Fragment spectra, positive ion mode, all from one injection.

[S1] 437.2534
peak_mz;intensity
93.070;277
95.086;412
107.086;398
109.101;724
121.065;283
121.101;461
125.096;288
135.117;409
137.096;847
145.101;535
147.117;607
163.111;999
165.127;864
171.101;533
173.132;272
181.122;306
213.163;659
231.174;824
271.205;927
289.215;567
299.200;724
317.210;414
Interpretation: Ion C24H37O7+, likely [M+H]+ of C24H36O7; structure open. Confidence 0.71. RT = 10.7 min.
Assigned peaks: m/z 93.070 C7H9+; m/z 95.086 C7H11+; m/z 107.086 C8H11+; m/z 109.101 C8H13+; m/z 121.065 C8H9O+; m/z 121.101 C9H13+; m/z 125.096 C8H13O+; m/z 135.117 C10H15+; m/z 137.096 C9H13O+; m/z 145.101 C11H13+; m/z 147.117 C11H15+; m/z 163.111 C11H15O+; m/z 165.127 C11H17O+; m/z 171.101 C9H15O3+; m/z 173.132 C13H17+; m/z 181.122 C11H17O2+

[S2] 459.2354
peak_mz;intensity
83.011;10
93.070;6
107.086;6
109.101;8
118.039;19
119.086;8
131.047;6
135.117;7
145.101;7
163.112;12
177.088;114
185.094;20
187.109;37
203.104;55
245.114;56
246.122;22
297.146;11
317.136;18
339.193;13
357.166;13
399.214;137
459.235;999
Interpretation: Ion C24H36NaO7+, likely [M+Na]+ of C24H36O7; structure open. Confidence 0.99. RT = 10.7 min.
Assigned peaks: m/z 83.011 C2H4NaO2+; m/z 93.070 C7H9+; m/z 107.086 C8H11+; m/z 109.101 C8H13+; m/z 119.086 C9H11+; m/z 131.047 C7H8NaO+; m/z 135.117 C10H15+; m/z 145.101 C11H13+; m/z 163.112 C11H15O+; m/z 177.088 C9H14NaO2+; m/z 185.094 C11H14NaO+; m/z 187.109 C11H16NaO+; m/z 203.104 C11H16NaO2+; m/z 245.114 C13H18NaO3+; m/z 246.122 C13H19NaO3+•; m/z 339.193 C20H28NaO3+ loss of C4H8O4; m/z 459.235 C24H36NaO7+ (precursor)

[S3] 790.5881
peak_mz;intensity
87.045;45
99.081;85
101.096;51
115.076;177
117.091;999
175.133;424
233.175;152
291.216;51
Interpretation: Likely CC(O)COC(C)COC(C)COC(C)COC(C)COC(C)COC(C)COC(C)COC(C)COC(C)COC(C)COC(C)COC(C)CO (C39H80O14, [M+NH4]+). Likely class: Organooxygen compounds. Confidence 0.75. RT = 10.7 min.
Ranked candidates for C39H80O14 [M+NH4]+: CC(O)COC(C)COC(C)COC(C)COC(C)COC(C)COC(C)COC(C)COC(C)COC(C)COC(C)COC(C)COC(C)CO: 0.75; none of these: 0.25
Assigned peaks: m/z 87.045 C4H7O2+; m/z 99.081 C6H11O+; m/z 101.096 C6H13O+; m/z 115.076 C6H11O2+; m/z 117.091 C6H13O2+; m/z 175.133 C9H19O3+; m/z 233.175 C12H25O4+; m/z 291.216 C15H31O5+

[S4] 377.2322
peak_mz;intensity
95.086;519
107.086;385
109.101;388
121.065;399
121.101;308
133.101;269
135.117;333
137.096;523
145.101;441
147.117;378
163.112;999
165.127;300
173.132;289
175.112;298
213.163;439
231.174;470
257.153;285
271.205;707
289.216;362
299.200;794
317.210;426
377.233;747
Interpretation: Ion C22H33O5+, likely [M+H]+ of C22H32O5; structure open. Confidence 0.83. RT = 10.8 min.
Assigned peaks: m/z 95.086 C7H11+; m/z 107.086 C8H11+; m/z 109.101 C8H13+; m/z 121.065 C8H9O+; m/z 121.101 C9H13+; m/z 133.101 C10H13+; m/z 135.117 C10H15+; m/z 137.096 C9H13O+; m/z 145.101 C11H13+; m/z 147.117 C11H15+; m/z 163.112 C11H15O+; m/z 165.127 C11H17O+; m/z 173.132 C13H17+; m/z 175.112 C12H15O+; m/z 213.163 C16H21+ loss of C6H12O5; m/z 231.174 C16H23O+ loss of C6H10O4; m/z 257.153 C17H21O2+ loss of C5H12O3; m/z 377.233 C22H33O5+ (precursor)

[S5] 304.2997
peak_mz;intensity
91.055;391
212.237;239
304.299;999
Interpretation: Benzododecinium, CCCCCCCCCCCC[N+](C)(C)Cc1ccccc1 or a close isomer (C21H38N, [M]+). Likely class: Benzene and substituted derivatives. Confidence 0.97. RT = 10.8 min.
Ranked candidates for C21H38N [M]+: Benzododecinium, CCCCCCCCCCCC[N+](C)(C)Cc1ccccc1: 0.97; none of these: 0.03
Assigned peaks: m/z 91.055 C7H7+; m/z 212.237 C14H30N+ loss of C7H8; m/z 304.299 C21H38N+ (precursor)

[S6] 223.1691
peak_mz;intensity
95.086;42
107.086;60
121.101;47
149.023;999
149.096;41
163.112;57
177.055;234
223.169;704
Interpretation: Composition C14H23O2+; not identified further. Much of the strong signal is not assigned to this ion. RT = 10.8 min

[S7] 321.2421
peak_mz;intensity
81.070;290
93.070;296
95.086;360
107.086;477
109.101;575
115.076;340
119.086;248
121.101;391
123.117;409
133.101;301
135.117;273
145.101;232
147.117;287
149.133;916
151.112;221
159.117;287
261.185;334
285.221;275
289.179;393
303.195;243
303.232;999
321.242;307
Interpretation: Ion C20H33O3+, likely [M+H]+ of C20H32O3; structure open. Likely class: Prenol lipids. Confidence 0.82. RT = 10.8 min.
Assigned peaks: m/z 81.070 C6H9+; m/z 93.070 C7H9+; m/z 95.086 C7H11+; m/z 107.086 C8H11+; m/z 109.101 C8H13+; m/z 115.076 C6H11O2+; m/z 119.086 C9H11+; m/z 121.101 C9H13+; m/z 123.117 C9H15+ loss of C11H18O3; m/z 133.101 C10H13+ loss of C10H20O3; m/z 135.117 C10H15+ loss of C10H18O3; m/z 145.101 C11H13+ loss of C9H20O3; m/z 147.117 C11H15+ loss of C9H18O3; m/z 149.133 C11H17+ loss of C9H16O3; m/z 151.112 C10H15O+ loss of C10H18O2; m/z 159.117 C12H15+ loss of C8H18O3; m/z 261.185 C17H25O2+ loss of C3H8O; m/z 321.242 C20H33O3+ (precursor)

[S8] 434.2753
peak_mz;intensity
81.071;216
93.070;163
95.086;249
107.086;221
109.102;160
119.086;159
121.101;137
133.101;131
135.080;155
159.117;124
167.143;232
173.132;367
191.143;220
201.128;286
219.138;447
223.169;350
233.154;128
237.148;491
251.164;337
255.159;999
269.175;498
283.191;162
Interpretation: Small ions: 173.132 C13H17+, 167.143 C11H19O+, 159.117 C12H15+, 135.080 C9H11O+, 133.101 C10H13+, 121.101 C9H13+, 119.086 C9H11+, 109.102 C8H13+, 107.086 C8H11+, 95.086 C7H11+, 93.070 C7H9+, 81.071 C6H9+. RT = 10.9 min

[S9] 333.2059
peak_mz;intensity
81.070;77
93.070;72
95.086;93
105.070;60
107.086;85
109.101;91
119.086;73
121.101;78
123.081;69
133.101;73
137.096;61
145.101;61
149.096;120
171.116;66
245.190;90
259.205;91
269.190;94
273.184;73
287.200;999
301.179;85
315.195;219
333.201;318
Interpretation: Ion C20H29O4+, likely [M+H]+ of C20H28O4; structure open. RT = 10.9 min

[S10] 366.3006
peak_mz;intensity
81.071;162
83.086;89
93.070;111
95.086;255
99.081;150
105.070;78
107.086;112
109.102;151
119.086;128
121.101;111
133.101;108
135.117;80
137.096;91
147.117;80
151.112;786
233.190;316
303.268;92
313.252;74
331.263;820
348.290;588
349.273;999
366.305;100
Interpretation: Composition C22H40NO3+; not identified further. Confidence 0.99. RT = 10.9 min.
Assigned peaks: m/z 81.071 C6H9+; m/z 83.086 C6H11+; m/z 93.070 C7H9+; m/z 95.086 C7H11+; m/z 99.081 C6H11O+; m/z 105.070 C8H9+; m/z 107.086 C8H11+; m/z 109.102 C8H13+; m/z 119.086 C9H11+; m/z 121.101 C9H13+; m/z 133.101 C10H13+; m/z 135.117 C10H15+; m/z 137.096 C9H13O+; m/z 147.117 C11H15+; m/z 151.112 C10H15O+; m/z 233.190 C16H25O+ loss of C6H15NO2; m/z 331.263 C22H35O2+ loss of H2O + NH3; m/z 348.290 C22H38NO2+ loss of H2O; m/z 366.305 C22H40NO3+ (precursor)

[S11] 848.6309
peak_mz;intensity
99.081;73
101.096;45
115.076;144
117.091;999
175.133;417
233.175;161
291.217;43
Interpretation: Likely CC(O)COC(C)COC(C)COC(C)COC(C)COC(C)COC(C)COC(C)COC(C)COC(C)COC(C)COC(C)COC(C)COC(C)CO (C42H86O15, [M+NH4]+). Likely class: Organooxygen compounds. Confidence 0.78. RT = 10.9 min.
Ranked candidates for C42H86O15 [M+NH4]+: CC(O)COC(C)COC(C)COC(C)COC(C)COC(C)COC(C)COC(C)COC(C)COC(C)COC(C)COC(C)COC(C)COC(C)CO: 0.78; none of these: 0.22
Assigned peaks: m/z 99.081 C6H11O+; m/z 101.096 C6H13O+; m/z 115.076 C6H11O2+; m/z 117.091 C6H13O2+; m/z 175.133 C9H19O3+; m/z 233.175 C12H25O4+; m/z 291.217 C15H31O5+

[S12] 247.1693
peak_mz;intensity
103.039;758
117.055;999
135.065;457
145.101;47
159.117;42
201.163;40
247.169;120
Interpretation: Tentative composition C16H23O2+. This spectrum alone may not be enough to confirm it. Much of the strong signal is not assigned to this ion. RT = 11.0 min

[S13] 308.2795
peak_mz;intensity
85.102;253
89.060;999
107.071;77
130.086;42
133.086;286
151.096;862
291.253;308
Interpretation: [M+NH4]+ of C16H34O4; a weak lead is 2-[2-(2-decoxyethoxy)ethoxy]ethanol, CCCCCCCCCCOCCOCCOCCO or something close to it. Likely class: Organooxygen compounds. Confidence 0.56. RT = 11.0 min.
Ranked candidates for C16H34O4 [M+NH4]+: 2-[2-(2-decoxyethoxy)ethoxy]ethanol, CCCCCCCCCCOCCOCCOCCO: 0.56; 2-[2-[2-(8-methylnonoxy)ethoxy]ethoxy]ethanol, CC(C)CCCCCCCOCCOCCOCCO: 0.11; none of these: 0.33
Assigned peaks: m/z 85.102 C6H13+; m/z 107.071 C4H11O3+; m/z 151.096 C6H15O4+ loss of C10H23N; m/z 291.253 C16H35O4+ loss of NH3

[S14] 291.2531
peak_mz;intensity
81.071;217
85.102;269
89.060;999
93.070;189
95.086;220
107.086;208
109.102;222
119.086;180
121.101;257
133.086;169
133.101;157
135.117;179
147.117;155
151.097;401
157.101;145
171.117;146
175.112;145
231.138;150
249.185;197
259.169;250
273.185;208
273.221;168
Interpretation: Tentative composition C16H35O4+. Confidence 0.59. RT = 11.0 min.
Ranked candidates for C16H34O4 [M+H]+: 2-[2-(2-decoxyethoxy)ethoxy]ethanol, CCCCCCCCCCOCCOCCOCCO: 0.15; 2-[2-[2-(3-methylnonoxy)ethoxy]ethoxy]ethanol, CCCCCCC(C)CCOCCOCCOCCO: 0.03; none of these: 0.82
Assigned peaks: m/z 81.071 C6H9+; m/z 85.102 C6H13+; m/z 93.070 C7H9+ loss of C9H26O4; m/z 95.086 C7H11+ loss of C9H24O4; m/z 107.086 C8H11+ loss of C8H24O4; m/z 109.102 C8H13+ loss of C8H22O4; m/z 119.086 C9H11+ loss of C7H24O4; m/z 121.101 C9H13+ loss of C7H22O4; m/z 133.101 C10H13+ loss of C6H22O4; m/z 135.117 C10H15+ loss of C6H20O4; m/z 147.117 C11H15+ loss of C5H20O4; m/z 151.097 C6H15O4+ loss of C10H20

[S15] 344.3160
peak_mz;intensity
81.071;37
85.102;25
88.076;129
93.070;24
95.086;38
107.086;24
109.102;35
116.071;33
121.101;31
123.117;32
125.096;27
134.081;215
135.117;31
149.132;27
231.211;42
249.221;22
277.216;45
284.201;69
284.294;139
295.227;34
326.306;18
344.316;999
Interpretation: Ion C20H42NO3+, likely [M+H]+ of C20H41NO3; structure open. Confidence 0.77. RT = 11.0 min.
Assigned peaks: m/z 81.071 C6H9+; m/z 85.102 C6H13+; m/z 88.076 C4H10NO+; m/z 93.070 C7H9+; m/z 95.086 C7H11+; m/z 107.086 C8H11+; m/z 109.102 C8H13+; m/z 116.071 C5H10NO2+; m/z 121.101 C9H13+; m/z 123.117 C9H15+; m/z 125.096 C8H13O+; m/z 134.081 C5H12NO3+; m/z 135.117 C10H15+; m/z 149.132 C11H17+ loss of C9H25NO3; m/z 231.211 C17H27+ loss of C3H15NO3; m/z 249.221 C17H29O+ loss of C3H13NO2; m/z 284.294 C18H38NO+ loss of C2H4O2; m/z 326.306 C20H40NO2+ loss of H2O; m/z 344.316 C20H42NO3+ (precursor)

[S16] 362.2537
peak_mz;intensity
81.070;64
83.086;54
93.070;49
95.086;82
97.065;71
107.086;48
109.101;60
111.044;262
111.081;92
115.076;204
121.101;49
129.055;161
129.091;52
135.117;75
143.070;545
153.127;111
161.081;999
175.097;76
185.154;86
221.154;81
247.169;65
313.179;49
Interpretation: Ion C18H36NO6+, likely [M+NH4]+ of C18H32O6; structure open. Confidence 0.85. RT = 11.0 min.
Assigned peaks: m/z 81.070 C6H9+; m/z 83.086 C6H11+; m/z 93.070 C7H9+; m/z 95.086 C7H11+; m/z 97.065 C6H9O+; m/z 107.086 C8H11+; m/z 109.101 C8H13+; m/z 111.044 C6H7O2+; m/z 111.081 C7H11O+; m/z 115.076 C6H11O2+; m/z 121.101 C9H13+; m/z 129.055 C6H9O3+; m/z 129.091 C7H13O2+; m/z 135.117 C10H15+; m/z 143.070 C7H11O3+; m/z 153.127 C10H17O+; m/z 161.081 C7H13O4+; m/z 175.097 C8H15O4+ loss of C10H21NO2; m/z 185.154 C11H21O2+ loss of C7H15NO4; m/z 247.169 C16H23O2+ loss of C2H13NO4

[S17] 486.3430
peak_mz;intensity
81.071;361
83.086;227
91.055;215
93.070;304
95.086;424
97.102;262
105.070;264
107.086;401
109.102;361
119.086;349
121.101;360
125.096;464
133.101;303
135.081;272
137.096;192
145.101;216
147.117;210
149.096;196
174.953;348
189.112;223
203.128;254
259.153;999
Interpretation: Formula candidates: C27H52NO2S2+ 0.52. If right, neutral C27H51NO2S2, [M+H]+. If C27H52NO2S2+: fragment formulas: 259.153 C17H23S+, 149.096 C10H13O+, 147.117 C11H15+, 145.101 C11H13+, 137.096 C9H13O+, 135.081 C9H11O+, 133.101 C10H13+, 125.096 C8H13O+, 121.101 C9H13+, 119.086 C9H11+, 109.102 C8H13+, 107.086 C8H11+, 105.070 C8H9+, 97.102 C7H13+, 95.086 C7H11+, 93.070 C7H9+, 91.055 C7H7+, 83.086 C6H11+, 81.071 C6H9+. RT = 11.0 min

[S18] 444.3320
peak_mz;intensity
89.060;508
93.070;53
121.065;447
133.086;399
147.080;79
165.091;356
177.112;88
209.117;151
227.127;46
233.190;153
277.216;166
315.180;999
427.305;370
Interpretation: Likely CC(C)(C)CC(C)(C)c1ccc(OCCOCCOCCOCCOCCO)cc1 (C24H42O6, [M+NH4]+). Likely class: Benzene and substituted derivatives. Confidence 0.76. RT = 11.0 min.
Ranked candidates for C24H42O6 [M+NH4]+: CC(C)(C)CC(C)(C)c1ccc(OCCOCCOCCOCCOCCO)cc1: 0.76; none of these: 0.24
Assigned peaks: m/z 93.070 C7H9+; m/z 121.065 C8H9O+; m/z 147.080 C10H11O+; m/z 165.091 C10H13O2+; m/z 209.117 C12H17O3+; m/z 233.190 C16H25O+ (piece *CCOc1ccc(C(C)(C)CC(C)(C)C)cc1); m/z 315.180 C16H27O6+ (piece *c1ccc(OCCOCCOCCOCCOCCO)cc1); m/z 427.305 C24H43O6+ loss of NH3

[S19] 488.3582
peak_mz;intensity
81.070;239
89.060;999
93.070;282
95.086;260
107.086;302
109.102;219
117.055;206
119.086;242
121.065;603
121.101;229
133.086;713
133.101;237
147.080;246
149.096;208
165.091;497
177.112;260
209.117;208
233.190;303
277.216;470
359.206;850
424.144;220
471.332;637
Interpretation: Tentative composition C26H50NO7+. Confidence 0.71. RT = 11.0 min.
Assigned peaks: m/z 81.070 C6H9+; m/z 93.070 C7H9+; m/z 95.086 C7H11+; m/z 107.086 C8H11+; m/z 109.102 C8H13+; m/z 117.055 C5H9O3+; m/z 119.086 C9H11+; m/z 121.065 C8H9O+; m/z 121.101 C9H13+; m/z 133.101 C10H13+; m/z 147.080 C10H11O+; m/z 149.096 C10H13O+; m/z 165.091 C10H13O2+; m/z 209.117 C12H17O3+; m/z 233.190 C16H25O+; m/z 359.206 C18H31O7+ loss of C8H19N; m/z 471.332 C26H47O7+ loss of NH3

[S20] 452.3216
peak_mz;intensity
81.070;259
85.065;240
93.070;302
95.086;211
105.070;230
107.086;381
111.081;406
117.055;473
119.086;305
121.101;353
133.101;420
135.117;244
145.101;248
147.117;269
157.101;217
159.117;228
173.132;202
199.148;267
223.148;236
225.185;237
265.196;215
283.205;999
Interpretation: Small ions: 173.132 C13H17+, 159.117 C12H15+, 157.101 C12H13+, 147.117 C11H15+, 145.101 C11H13+, 135.117 C10H15+, 133.101 C10H13+, 121.101 C9H13+, 119.086 C9H11+, 117.055 C5H9O3+, 111.081 C7H11O+, 107.086 C8H11+, 105.070 C8H9+, 95.086 C7H11+, 93.070 C7H9+, 85.065 C5H9O+, 81.070 C6H9+. RT = 11.0 min

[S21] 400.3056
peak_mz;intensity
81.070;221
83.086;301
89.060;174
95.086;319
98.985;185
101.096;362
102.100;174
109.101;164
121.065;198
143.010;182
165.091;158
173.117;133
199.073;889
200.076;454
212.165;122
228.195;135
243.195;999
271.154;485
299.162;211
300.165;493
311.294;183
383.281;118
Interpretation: [M+NH4]+ of C22H38O5; a weak lead is Triton X-45(n=4), CC(C)(C)CC(C)(C)c1ccc(OCCOCCOCCOCCO)cc1 or something close to it. Likely class: Benzene and substituted derivatives. Confidence 0.51. RT = 11.1 min.
Ranked candidates for C22H38O5 [M+NH4]+: Triton X-45(n=4), CC(C)(C)CC(C)(C)c1ccc(OCCOCCOCCOCCO)cc1: 0.44; none of these: 0.56
Assigned peaks: m/z 81.070 C6H9+; m/z 83.086 C6H11+; m/z 95.086 C7H11+; m/z 101.096 C6H13O+; m/z 109.101 C8H13+; m/z 121.065 C8H9O+; m/z 165.091 C10H13O2+; m/z 173.117 C9H17O3+; m/z 212.165 C12H22NO2+ loss of C10H20O3; m/z 228.195 C13H26NO2+ loss of C9H16O3; m/z 243.195 C14H27O3+ loss of C8H15NO2; m/z 271.154 C14H23O5+ loss of C8H19N; m/z 311.294 C20H39O2+ loss of C2H3NO3; m/z 383.281 C22H39O5+ loss of NH3

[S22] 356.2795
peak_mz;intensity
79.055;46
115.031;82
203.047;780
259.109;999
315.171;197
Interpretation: Ion C20H38NO4+, likely [M+NH4]+ of C20H34O4; structure open. Much of the strong signal is not assigned to this ion. RT = 11.1 min

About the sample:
Organism listed for the study: Microbiota
MS platform: Q Exactive
Sample metadata: material: coral reef dissolved organic matter; method: Q Exactive
Project: 190325 TX CU18 MCSMAC MeOH H20 FA
